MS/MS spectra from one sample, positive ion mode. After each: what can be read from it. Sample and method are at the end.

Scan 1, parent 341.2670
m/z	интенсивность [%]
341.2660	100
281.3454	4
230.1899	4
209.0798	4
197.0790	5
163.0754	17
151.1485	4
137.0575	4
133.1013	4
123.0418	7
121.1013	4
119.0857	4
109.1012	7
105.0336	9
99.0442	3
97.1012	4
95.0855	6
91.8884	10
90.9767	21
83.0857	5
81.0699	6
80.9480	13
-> Best ion formula, uncertain: C18H38NaO4+. Another ion of the same compound would help confirm this. tR 363 s.

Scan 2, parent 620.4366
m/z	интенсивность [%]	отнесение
608.9845	8
556.9669	8
546.9198	8
476.4706	8
415.3164	7
401.7089	7
365.1324	7
277.2159	34	C18H29O2+
261.2631	7
233.1898	10	C16H25O+
193.2461	7
165.0912	16	C10H13O2+
147.0806	15	C10H11O+
133.0860	57	C6H13O3+
123.0804	7	C8H11O+
121.0649	18	C8H9O+
106.0174	7
102.9963	7
91.8890	12
89.0597	100	C4H9O2+
87.0441	21	C4H7O2+
57.0703	48	C4H9+
-> [M+NH4]+ of C32H58O10; a weak lead is CCCCCCCCc1ccc(OCCOCCOCCOCCOCCOCCOCCOCCOCCO)cc1 or something close to it. tR 329 s.
Candidates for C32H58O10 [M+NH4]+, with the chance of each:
Igepal CA, CC(C)(C)CC(C)(C)c1ccc(OCCOCCOCCOCCOCCOCCOCCOCCOCCO)cc1: 0.30
CCCCCCCCc1ccc(OCCOCCOCCOCCOCCOCCOCCOCCOCCO)cc1: 0.28
other: 0.42

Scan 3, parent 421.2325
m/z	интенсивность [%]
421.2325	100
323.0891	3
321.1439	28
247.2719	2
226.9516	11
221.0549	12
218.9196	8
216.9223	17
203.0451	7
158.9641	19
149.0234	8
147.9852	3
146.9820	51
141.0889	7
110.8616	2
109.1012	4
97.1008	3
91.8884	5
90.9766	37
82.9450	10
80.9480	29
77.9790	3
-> [M+Na]+ of C18H39O7P, probably Tri(butoxyethyl)phosphate, CCCCOCCOP(=O)(OCCOCCCC)OCCOCCCC. tR 337 s.

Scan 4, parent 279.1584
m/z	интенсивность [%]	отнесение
202.8218	8
150.0265	9
149.0234	100	C8H5O3+
147.0759	7
144.9988	9
115.0756	8	C6H11O2+
97.0648	6	C6H9O+
90.9765	16
57.0702	10	C4H9+
54.9255	6
-> [M+H]+ of C16H22O4; a weak lead is Dibutyl phthalate, CCCCOC(=O)c1ccccc1C(=O)OCCCC or something close to it. Likely class: Benzene and substituted derivatives. tR 449 s.
Candidates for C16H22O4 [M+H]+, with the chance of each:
Dibutyl phthalate, CCCCOC(=O)c1ccccc1C(=O)OCCCC: 0.53
Diisobutyl phthalate, CC(C)COC(=O)c1ccccc1C(=O)OCC(C)C: 0.09
MEHP, CCCCC(CC)COC(=O)c1ccccc1C(=O)O: 0.03
other: 0.35

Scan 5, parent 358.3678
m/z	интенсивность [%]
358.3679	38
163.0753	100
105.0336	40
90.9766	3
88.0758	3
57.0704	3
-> Composition C22H48NO2+; not identified further. tR 335 s.

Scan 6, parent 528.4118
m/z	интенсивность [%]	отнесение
473.5445	4
463.4083	4
298.9856	5
286.0955	5
177.1126	7	C8H17O4+
166.9195	5
159.0478	4
141.1643	5	C10H21+
133.0863	32	C6H13O3+
122.0138	4
119.9758	4
117.0912	5	C6H13O2+
95.9600	4
89.0597	100	C4H9O2+
88.0776	4
87.0440	4
85.1013	20	C6H13+
73.0650	5	C4H9O+
71.0858	19	C5H11+
65.0096	4
57.0703	16	C4H9+
-> [M+NH4]+ of C26H54O9; a weak lead is CCCCCCCCCCOCCOCCOCCOCCOCCOCCOCCOCCO or something close to it. Likely class: Organooxygen compounds. tR 322 s.
Candidates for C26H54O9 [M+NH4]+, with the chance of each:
CCCCCCCCCCOCCOCCOCCOCCOCCOCCOCCOCCO: 0.69
other: 0.31

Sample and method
This injection: a blank or control run
